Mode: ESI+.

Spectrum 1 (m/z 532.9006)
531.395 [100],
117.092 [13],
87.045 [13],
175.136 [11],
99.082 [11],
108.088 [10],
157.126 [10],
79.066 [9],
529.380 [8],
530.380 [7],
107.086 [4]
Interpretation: Fragments with one fitting formula: 99.082 C6H11O+, 87.045 C4H7O2+. Retention 7.9 min.

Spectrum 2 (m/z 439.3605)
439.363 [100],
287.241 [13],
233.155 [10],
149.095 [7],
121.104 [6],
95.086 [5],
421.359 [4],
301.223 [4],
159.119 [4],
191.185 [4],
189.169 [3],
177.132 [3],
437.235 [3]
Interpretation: Likely formula C30H46O2 ([M+H]+, ion C30H47O2+). This scan alone may not settle the call. (p = 0.77). Retention 9.1 min.
Possible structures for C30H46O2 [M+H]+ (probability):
- Olean-12-ene-3,11-dione, CC1(C)CCC2(C)CCC3(C)C(=CC(=O)C4C5(C)CCC(=O)C(C)(C)C5CCC43C)C2C1: 5%
- CC1=CCC2(C)CCC3(C)C(=CC(=O)C4C5(C)CCC(O)C(C)(C)C5CCC43C)C2C1C: 5%
- CC1(CO)CCC2(C)CCC3(C)C(=CC(=O)C4C5(C)CC=CC(C)(C)C5CCC43C)C2C1: 4%
- none of these: 86%
Peak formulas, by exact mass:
- m/z 439.363 precursor
- m/z 287.241 C20H31O+ (C10H16O lost)
- m/z 233.155 C15H21O2+
- m/z 149.095 C10H13O+
- m/z 95.086 C7H11+

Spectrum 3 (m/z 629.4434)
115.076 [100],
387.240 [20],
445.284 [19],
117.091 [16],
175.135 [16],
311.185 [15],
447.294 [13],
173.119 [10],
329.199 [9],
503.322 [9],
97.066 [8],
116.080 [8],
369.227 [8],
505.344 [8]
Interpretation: Best ion formula, uncertain: C36H62NaO7+. This scan alone may not settle the call. (p = 0.57). Retention 8.7 min.
Peak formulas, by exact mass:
- m/z 329.199 C17H29O6+
- m/z 175.135 C9H19O3+
- m/z 173.119 C9H17O3+
- m/z 117.091 C6H13O2+
- m/z 115.076 C6H11O2+
- m/z 97.066 C6H9O+

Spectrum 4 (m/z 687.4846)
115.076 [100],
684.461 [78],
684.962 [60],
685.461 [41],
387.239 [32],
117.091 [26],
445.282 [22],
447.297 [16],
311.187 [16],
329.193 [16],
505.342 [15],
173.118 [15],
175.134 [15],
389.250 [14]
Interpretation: Unknown. Retention 9.1 min.

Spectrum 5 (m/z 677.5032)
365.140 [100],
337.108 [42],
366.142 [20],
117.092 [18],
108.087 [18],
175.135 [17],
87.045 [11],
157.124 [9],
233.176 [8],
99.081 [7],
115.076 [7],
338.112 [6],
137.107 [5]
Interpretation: Best ion formula, uncertain: C37H70N2NaO7+. This scan alone may not settle the call. Retention 9.0 min.

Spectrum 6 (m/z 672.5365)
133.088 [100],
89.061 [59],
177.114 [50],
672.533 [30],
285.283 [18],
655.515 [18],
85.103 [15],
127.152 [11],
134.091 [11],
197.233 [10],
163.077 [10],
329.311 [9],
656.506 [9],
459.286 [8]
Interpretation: Best ion formula, uncertain: C38H74NO8+. This scan alone may not settle the call. (p = 0.71). Retention 8.0 min.
Peak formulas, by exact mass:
- m/z 656.506 C37H70NO8+ (CH4 lost)
- m/z 655.515 C38H71O8+ (NH3 lost)
- m/z 285.283 C18H37O2+
- m/z 163.077 C10H11O2+
- m/z 85.103 C6H13+

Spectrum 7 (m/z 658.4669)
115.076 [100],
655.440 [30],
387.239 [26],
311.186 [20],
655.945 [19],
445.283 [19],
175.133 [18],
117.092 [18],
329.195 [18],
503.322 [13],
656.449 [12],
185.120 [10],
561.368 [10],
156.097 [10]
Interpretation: Ranked ion formulas (unconfirmed): C39H64NO7+ 0.16. Retention 8.9 min.

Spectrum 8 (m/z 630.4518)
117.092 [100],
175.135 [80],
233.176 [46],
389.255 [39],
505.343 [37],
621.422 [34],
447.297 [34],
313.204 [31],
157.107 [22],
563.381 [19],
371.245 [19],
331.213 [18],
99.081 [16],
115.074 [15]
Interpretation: Best ion formula, uncertain: C32H65NNaO9+. Another ion of the same compound would help confirm this. (p = 0.53). Retention 8.6 min.
Peak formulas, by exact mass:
- m/z 505.343 C26H49O9+ (C6H16NNa lost)
- m/z 371.245 C18H36NaO6+
- m/z 233.176 C12H25O4+
- m/z 117.092 C6H13O2+
- m/z 115.074 C6H11O2+
- m/z 99.081 C6H11O+

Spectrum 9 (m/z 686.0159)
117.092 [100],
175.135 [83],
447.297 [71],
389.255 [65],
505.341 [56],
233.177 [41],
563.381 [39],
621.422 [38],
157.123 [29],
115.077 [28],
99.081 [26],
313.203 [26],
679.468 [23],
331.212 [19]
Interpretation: Fragments with one fitting formula: 115.077 C6H11O2+. Retention 9.0 min.

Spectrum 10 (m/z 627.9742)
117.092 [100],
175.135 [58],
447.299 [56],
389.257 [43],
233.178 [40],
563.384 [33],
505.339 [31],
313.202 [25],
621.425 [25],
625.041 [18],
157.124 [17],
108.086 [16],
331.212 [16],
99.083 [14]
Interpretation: Fragments with one fitting formula: 99.083 C6H11O+. Retention 8.6 min.

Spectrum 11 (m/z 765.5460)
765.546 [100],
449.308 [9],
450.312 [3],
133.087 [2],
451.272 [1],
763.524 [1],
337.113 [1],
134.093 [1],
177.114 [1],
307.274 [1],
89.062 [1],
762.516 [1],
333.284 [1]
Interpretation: Best ion formula, uncertain: C42H79NaO8P+. Another ion of the same compound would help confirm this. Retention 8.0 min.

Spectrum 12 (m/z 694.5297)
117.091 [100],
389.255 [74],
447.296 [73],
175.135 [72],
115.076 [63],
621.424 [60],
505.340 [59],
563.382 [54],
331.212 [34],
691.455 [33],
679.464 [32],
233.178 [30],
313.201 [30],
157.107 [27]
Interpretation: Ranked ion formulas (unconfirmed): C40H72NO8+ 0.08. Retention 9.1 min.

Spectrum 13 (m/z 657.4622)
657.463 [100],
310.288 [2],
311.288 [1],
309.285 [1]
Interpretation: Likely formula C34H66O10 ([M+Na]+, ion C34H66NaO10+). This scan alone may not settle the call. (p = 0.76). Retention 8.5 min.
Possible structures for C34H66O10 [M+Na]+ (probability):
- CCCCCCCCC=CCCCCCCCC(=O)OCCOCCOCCOCCOCCOCCOCCOCCO: 42%
- none of these: 58%

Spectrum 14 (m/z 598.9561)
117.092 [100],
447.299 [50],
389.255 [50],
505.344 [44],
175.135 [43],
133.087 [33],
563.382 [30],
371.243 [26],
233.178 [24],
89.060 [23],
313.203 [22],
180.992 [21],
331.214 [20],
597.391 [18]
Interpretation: Fragments with one fitting formula: 89.060 C4H9O2+. Retention 8.4 min.

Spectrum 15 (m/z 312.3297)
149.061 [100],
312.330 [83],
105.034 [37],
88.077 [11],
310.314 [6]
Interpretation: Ion formula C20H42NO+; adduct and structure open. This scan alone may not settle the call. Retention 8.9 min.

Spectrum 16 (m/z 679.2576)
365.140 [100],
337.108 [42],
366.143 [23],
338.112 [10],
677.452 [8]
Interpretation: Ranked ion formulas (unconfirmed): C33H43O15+ 0.35; C31H44NaO15+ 0.15. Retention 9.2 min.

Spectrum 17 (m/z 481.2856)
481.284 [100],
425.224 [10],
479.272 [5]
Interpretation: Best ion formula, uncertain: C32H37N2O2+. This scan alone may not settle the call. (p = 0.71). Retention 8.3 min.
Possible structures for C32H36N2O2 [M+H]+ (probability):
- 4-[4-(4-butoxyanilino)phenyl]-N-(4-butoxyphenyl)aniline, CCCCOc1ccc(Nc2ccc(-c3ccc(Nc4ccc(OCCCC)cc4)cc3)cc2)cc1: 6%
- CCCCn1c2cc3c(=O)c4c(C)cc(C)cc4n(CCCC)c3cc2c(=O)c2c(C)cc(C)cc21: 5%
- 2,5,9-tributyl-12H-quinolino[2,3-b]acridine-7,14-dione, CCCCc1ccc2[nH]c3cc4c(=O)c5cc(CCCC)ccc5n(CCCC)c4cc3c(=O)c2c1: 3%
- none of these: 86%
Peak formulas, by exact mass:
- m/z 481.284 precursor
- m/z 425.224 C28H29N2O2+ (C4H8 lost)

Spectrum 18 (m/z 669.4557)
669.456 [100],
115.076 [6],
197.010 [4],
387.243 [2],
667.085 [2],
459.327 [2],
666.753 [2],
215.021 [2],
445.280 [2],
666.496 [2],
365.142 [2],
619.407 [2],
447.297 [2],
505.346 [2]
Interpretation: Best ion formula, uncertain: C35H67NaO8P+. Another ion of the same compound would help confirm this. Retention 8.9 min.

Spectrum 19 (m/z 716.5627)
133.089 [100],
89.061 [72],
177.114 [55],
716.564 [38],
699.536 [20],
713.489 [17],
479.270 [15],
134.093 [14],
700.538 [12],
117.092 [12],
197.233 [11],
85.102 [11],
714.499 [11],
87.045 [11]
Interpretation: Neutral losses: NH3 to 699.536. Fragments with one fitting formula: 89.061 C4H9O2+, 87.045 C4H7O2+, 85.102 C6H13+. Retention 8.0 min.

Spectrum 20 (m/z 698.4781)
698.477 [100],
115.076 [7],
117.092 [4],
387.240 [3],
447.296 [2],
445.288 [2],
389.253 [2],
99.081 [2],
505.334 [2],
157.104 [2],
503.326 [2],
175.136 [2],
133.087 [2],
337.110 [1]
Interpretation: Likely formula C38H68NO8P ([M+H]+, ion C38H69NO8P+). This scan alone may not settle the call. (p = 0.76). Retention 9.2 min.
Peak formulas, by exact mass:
- m/z 698.477 precursor
- m/z 505.334 C26H50O7P+ (C12H19NO lost)
- m/z 117.092 C6H13O2+
- m/z 115.076 C6H11O2+
- m/z 99.081 C6H11O+

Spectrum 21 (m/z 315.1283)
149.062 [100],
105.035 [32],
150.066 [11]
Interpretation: Ranked ion formulas (unconfirmed): C16H19N4OS+ 0.54. Top candidate: [M+H]+ of C16H18N4OS. Retention 8.3 min.

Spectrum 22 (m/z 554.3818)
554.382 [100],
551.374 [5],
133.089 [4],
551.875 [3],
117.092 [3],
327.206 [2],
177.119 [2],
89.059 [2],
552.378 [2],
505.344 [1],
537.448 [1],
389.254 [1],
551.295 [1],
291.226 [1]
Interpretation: Fragments with one fitting formula: 89.059 C4H9O2+. Retention 7.9 min.

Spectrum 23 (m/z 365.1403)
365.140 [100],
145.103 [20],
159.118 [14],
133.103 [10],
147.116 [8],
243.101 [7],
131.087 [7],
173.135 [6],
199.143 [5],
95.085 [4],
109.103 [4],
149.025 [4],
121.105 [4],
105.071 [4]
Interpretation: Best ion formula, uncertain: C22H21O5+. (p = 0.68). Retention 8.7 min.
Peak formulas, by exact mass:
- m/z 365.140 precursor
- m/z 243.101 C15H15O3+ (C7H6O2 lost)
- m/z 159.118 C12H15+
- m/z 149.025 C8H5O3+
- m/z 147.116 C11H15+
- m/z 133.103 C10H13+
- m/z 131.087 C10H11+
- m/z 109.103 C8H13+
- m/z 105.071 C8H9+
- m/z 95.085 C7H11+

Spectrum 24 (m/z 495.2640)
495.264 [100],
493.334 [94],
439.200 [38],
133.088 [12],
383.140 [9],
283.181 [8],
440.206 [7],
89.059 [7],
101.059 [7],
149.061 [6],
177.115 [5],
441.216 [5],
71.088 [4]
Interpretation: Best ion formula, uncertain: C30H40O4P+. This scan alone may not settle the call. Retention 8.1 min.

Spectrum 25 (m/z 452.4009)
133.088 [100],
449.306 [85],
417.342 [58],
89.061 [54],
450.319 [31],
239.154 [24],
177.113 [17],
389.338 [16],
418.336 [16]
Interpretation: Best ion formula, uncertain: C24H54NO6+. This scan alone may not settle the call. Retention 8.2 min.

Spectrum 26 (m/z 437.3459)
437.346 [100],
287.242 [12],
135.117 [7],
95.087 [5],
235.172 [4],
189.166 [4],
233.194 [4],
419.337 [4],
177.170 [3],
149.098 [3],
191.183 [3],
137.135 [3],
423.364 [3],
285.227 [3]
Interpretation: Ion formula C30H45O2+; adduct and structure open. This scan alone may not settle the call. (p = 0.98). Retention 8.9 min.
Possible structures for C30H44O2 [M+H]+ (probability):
- CC1CCC2(C)CCC3(C)C(=CC(=O)C4C5(C)C=CC(=O)C(C)(C)C5CCC43C)C2C1C (in silico): 8%
- CC1(C)CCC2(C)CCC3(C)C(=CC(=O)C4C5(C)C=CC(=O)C(C)(C)C5CCC43C)C2C1 (in silico): 5%
- none of these: 87%
Peak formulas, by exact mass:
- m/z 437.346 precursor
- m/z 235.172 C15H23O2+
- m/z 189.166 C14H21+
- m/z 149.098 C10H13O+
- m/z 135.117 C10H15+
- m/z 95.087 C7H11+

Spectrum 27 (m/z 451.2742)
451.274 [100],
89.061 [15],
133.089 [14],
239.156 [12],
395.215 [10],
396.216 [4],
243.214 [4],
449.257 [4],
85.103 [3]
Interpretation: Neutral losses: C4H8 to 395.215. Fragments with one fitting formula: 89.061 C4H9O2+, 85.103 C6H13+. Retention 7.9 min.

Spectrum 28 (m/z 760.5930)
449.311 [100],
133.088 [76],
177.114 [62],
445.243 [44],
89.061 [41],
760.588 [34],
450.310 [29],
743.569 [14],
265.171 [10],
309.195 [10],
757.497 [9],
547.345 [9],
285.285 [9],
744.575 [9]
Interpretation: Best ion formula, uncertain: C42H83NO8P+. This scan alone may not settle the call. Retention 8.0 min.

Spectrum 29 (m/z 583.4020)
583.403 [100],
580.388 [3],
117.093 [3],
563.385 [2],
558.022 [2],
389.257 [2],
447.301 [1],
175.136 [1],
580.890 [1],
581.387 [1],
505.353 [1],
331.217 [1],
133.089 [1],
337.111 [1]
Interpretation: Neutral losses: C6H6 to 505.353. Fragments with one fitting formula: 117.093 C6H13O2+. Retention 8.2 min.

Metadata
Source: Homo sapiens
Acquired on: maXis
Preparation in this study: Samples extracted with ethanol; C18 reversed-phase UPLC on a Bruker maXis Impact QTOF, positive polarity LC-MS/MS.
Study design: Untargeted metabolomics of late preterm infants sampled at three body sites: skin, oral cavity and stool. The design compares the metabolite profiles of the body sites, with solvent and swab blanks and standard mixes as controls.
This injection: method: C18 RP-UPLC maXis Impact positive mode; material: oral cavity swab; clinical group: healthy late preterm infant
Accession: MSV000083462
